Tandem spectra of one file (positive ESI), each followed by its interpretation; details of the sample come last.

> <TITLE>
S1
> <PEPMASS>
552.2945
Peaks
107.050 (3672) <C7H7O+>,
133.065 (4172) <C9H9O+>,
145.065 (4270) <C10H9O+>,
147.081 (3540) <C10H11O+>,
163.076 (8838) <C10H11O2+>,
171.081 (2369) <C12H11O+>,
173.099 (2499),
207.113 (2278),
219.099 (2343),
251.108 (2257) <C17H15O2+>,
277.129 (2107) <C12H21O7+>,
325.145 (1854) <C20H21O4+>,
355.321 (2386),
552.293 (10000) <C32H42NO7+ precursor>
Interpretation: Tentative composition C32H42NO7+. (p = 0.80). Retention 551 s.

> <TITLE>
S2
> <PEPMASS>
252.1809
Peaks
41.041 (503),
45.037 (3928),
57.069 (790) <C4H9+>,
73.029 (10000) <C3H5O2+>,
89.059 (4185) <C4H9O2+>,
101.096 (526) <C6H13O+>,
105.069 (804) <C8H9+>,
196.060 (732),
207.161 (1129) <C10H23O4+>
Interpretation: [M+NH4]+ of C11H22O5; best candidate, uncertain: 2-[2-(2-butoxyethoxy)ethoxy]ethyl formate, CCCCOCCOCCOCCOC=O. Likely class: Carboxylic acids and derivatives. (p = 0.59). Retention 551 s.
Ranked candidates for C11H22O5 [M+NH4]+: 2-[2-(2-butoxyethoxy)ethoxy]ethyl formate, CCCCOCCOCCOCCOC=O: 0.59; none of these: 0.41

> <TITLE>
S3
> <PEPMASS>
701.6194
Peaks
105.070 (691) <C8H9+>,
117.070 (521) <C9H9+>,
131.085 (682) <C10H11+>,
145.100 (400) <C11H13+>,
355.299 (1882),
367.300 (989) <C26H39O+>,
384.324 (7549) <C26H42NO+>,
385.328 (513),
401.351 (8076),
402.358 (1223) <C23H48NO4+>,
665.594 (10000) <C44H77N2O2+>,
666.607 (1366),
683.604 (3315) <C44H79N2O3+>,
701.615 (3296) <C44H81N2O4+ precursor>
Interpretation: Tentatively CCCCCCC(O)CCCCCCCCCCC(=O)NCc1cccc(CNC(=O)CCCCCCCCCCC(O)CCCCCC)c1 or a related isomer (C44H80N2O4, [M+H]+). Likely class: Fatty Acyls. (p = 0.54). Retention 552 s.
Ranked candidates for C44H80N2O4 [M+H]+: CCCCCCC(O)CCCCCCCCCCC(=O)NCc1cccc(CNC(=O)CCCCCCCCCCC(O)CCCCCC)c1: 0.54; CCCCCCC(O)CCCCCCCCCCC(=O)NCc1ccc(CNC(=O)CCCCCCCCCCC(O)CCCCCC)cc1: 0.05; none of these: 0.41

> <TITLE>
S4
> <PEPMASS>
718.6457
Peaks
355.300 (801) <C25H39O+>,
384.326 (3901),
401.353 (4519) <C26H45N2O+>,
665.596 (10000) <C44H77N2O2+>,
666.602 (442),
683.606 (2832) <C44H79N2O3+>,
701.616 (3779) <C44H81N2O4+>
Interpretation: Likely formula C44H80N2O4 ([M+NH4]+, ion C44H84N3O4+). (p = 0.72). Retention 552 s.
Ranked candidates for C44H80N2O4 [M+NH4]+: CCCCCCC(O)CCCCCCCCCCC(=O)NCc1cccc(CNC(=O)CCCCCCCCCCC(O)CCCCCC)c1: 0.30; CCCCCCC(O)CCCCCCCCCCC(=O)NCc1ccc(CNC(=O)CCCCCCCCCCC(O)CCCCCC)cc1: 0.08; none of these: 0.62

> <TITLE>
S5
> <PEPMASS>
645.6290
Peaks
100.114 (797) <C6H14N+>,
117.139 (185) <C6H17N2+>,
364.354 (1019),
381.383 (4565) <C24H49N2O+>,
645.629 (10000) <C42H81N2O2+ precursor>
Interpretation: [M+H]+ of C42H80N2O2; probably N-[6-[[(Z)-octadec-9-enoyl]amino]hexyl]octadec-9-enamide, CCCCCCCCC=CCCCCCCCC(=O)NCCCCCCNC(=O)CCCCCCCC=CCCCCCCCC or a near isomer. (p = 0.73). Retention 555 s.
Ranked candidates for C42H80N2O2 [M+H]+: N-[6-[[(Z)-octadec-9-enoyl]amino]hexyl]octadec-9-enamide, CCCCCCCCC=CCCCCCCCC(=O)NCCCCCCNC(=O)CCCCCCCC=CCCCCCCCC: 0.73; none of these: 0.27

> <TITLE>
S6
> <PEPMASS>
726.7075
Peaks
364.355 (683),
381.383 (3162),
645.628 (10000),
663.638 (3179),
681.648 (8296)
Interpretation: Mass differences fit C2H7N to 681.648. Candidate ion formulas, none certain: C49H92NO2+ 0.42. Retention 555 s.

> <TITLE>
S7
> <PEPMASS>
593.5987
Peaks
97.102 (443) <C7H13+>,
275.274 (1530) <C20H35+>,
284.294 (10000) <C18H38NO+>,
293.284 (2061) <C20H37O+>,
310.310 (4683) <C20H40NO+>
Interpretation: Tentative composition C38H77N2O2+. (p = 0.86). Retention 558 s.

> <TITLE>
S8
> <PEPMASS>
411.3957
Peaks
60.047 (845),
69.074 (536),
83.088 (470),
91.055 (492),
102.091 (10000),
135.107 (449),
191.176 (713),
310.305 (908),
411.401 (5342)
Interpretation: Candidate ion formulas, none certain: C25H51N2O2+ 0.40. Retention 561 s.

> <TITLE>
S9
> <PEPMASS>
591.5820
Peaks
83.086 (472) <C6H11+>,
95.086 (470) <C7H11+>,
97.101 (551) <C7H13+>,
109.102 (459) <C8H13+>,
111.116 (433) <C8H15+>,
135.117 (618) <C10H15+>,
149.131 (403),
163.147 (403) <C12H19+>,
247.241 (1153) <C18H31+>,
265.254 (1494) <C18H33O+>,
275.273 (953) <C20H35+>,
282.280 (8496) <C18H36NO+>,
293.283 (1525) <C20H37O+>,
310.310 (10000) <C20H40NO+>
Interpretation: Tentative composition C38H75N2O2+. (p = 0.68). Retention 561 s.

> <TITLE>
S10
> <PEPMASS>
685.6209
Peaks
355.299 (535),
384.327 (2803) <C26H42NO+>,
386.342 (4241) <C26H44NO+>,
401.354 (1465) <C26H45N2O+>,
403.368 (2213) <C26H47N2O+>,
667.508 (793),
667.612 (10000) <C44H79N2O2+>
Interpretation: Likely formula C44H80N2O3 ([M+H]+, ion C44H81N2O3+). Likely class: Fatty Acyls. (p = 0.87). Retention 563 s.
Ranked candidates for C44H80N2O3 [M+H]+: CCCCCCCCCCCCCCCCCC(=O)NCc1cccc(CNC(=O)CCCCCCCCCCC(O)CCCCCC)c1: 0.23; CCCCCCCCCCCCCCCCCC(=O)NCc1cccc(CNC(=O)CCCCCCCCCCCCCCCCCO)c1 (in silico): 0.03; none of these: 0.74

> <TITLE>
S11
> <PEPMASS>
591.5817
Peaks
81.071 (484) <C6H9+>,
83.087 (539) <C6H11+>,
95.085 (508) <C7H11+>,
97.103 (626) <C7H13+>,
111.118 (688) <C8H15+>,
121.100 (447) <C9H13+>,
135.118 (594) <C10H15+>,
149.135 (517),
247.240 (1610) <C13H31N2O2+>,
265.255 (1649) <C18H33O+>,
275.278 (1285),
282.281 (9653) <C18H36NO+>,
293.283 (1865) <C20H37O+>,
310.311 (10000) <C20H40NO+>
Interpretation: Tentative composition C38H75N2O2+. (p = 0.68). Retention 564 s.

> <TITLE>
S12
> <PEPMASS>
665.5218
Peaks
86.097 (2686) <C5H12N+>,
135.118 (1606) <C10H15+>,
245.186 (4585) <C12H25N2O3+>,
275.275 (3523) <C20H35+>,
293.287 (3569) <C20H37O+>,
310.312 (7319) <C20H40NO+>,
381.384 (2522) <C24H49N2O+>,
384.326 (4958),
393.347 (2054),
401.353 (2920),
421.343 (4607),
439.356 (1495) <C25H47N2O4+>,
552.433 (2639) <C31H58N3O5+>,
647.643 (10000)
Interpretation: Likely formula C37H68N4O6 ([M+H]+, ion C37H69N4O6+). A better scan would help confirm this. (p = 0.87). Retention 565 s.

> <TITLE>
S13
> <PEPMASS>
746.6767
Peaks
355.297 (955),
384.328 (4697) <C26H42NO+>,
401.353 (3638) <C26H45N2O+>,
419.370 (1298),
437.354 (1696),
665.592 (10000),
683.446 (1060),
683.570 (790),
683.606 (2439) <C44H79N2O3+>,
683.642 (861),
693.624 (801) <C46H81N2O2+>,
701.617 (4875) <C44H81N2O4+>,
729.510 (684),
746.668 (2563)
Interpretation: Tentative composition C46H88N3O4+. This ion alone may not settle the call. (p = 0.70). Retention 565 s.

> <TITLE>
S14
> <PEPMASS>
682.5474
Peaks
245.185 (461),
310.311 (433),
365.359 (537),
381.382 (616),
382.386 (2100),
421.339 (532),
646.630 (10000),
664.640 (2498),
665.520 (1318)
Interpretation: Tentative composition C37H72N5O6+. This ion alone may not settle the call. Much of the strong signal is not assigned to this ion. Retention 566 s.

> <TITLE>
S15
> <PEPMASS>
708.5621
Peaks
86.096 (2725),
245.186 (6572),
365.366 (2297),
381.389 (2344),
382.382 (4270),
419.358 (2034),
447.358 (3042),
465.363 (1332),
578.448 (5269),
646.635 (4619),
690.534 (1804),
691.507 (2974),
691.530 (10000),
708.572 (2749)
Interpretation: By mass alone: 86.096 C5H12N+. Often a marker: 86.096 (leucine or isoleucine immonium); isomers are possible. Retention 566 s.

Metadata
Source given for the study: unidentified soil organisms
Instrument: TripleTOF 5600
Sample: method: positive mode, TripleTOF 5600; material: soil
Title: Nitrogen deposition soil samples
MassIVE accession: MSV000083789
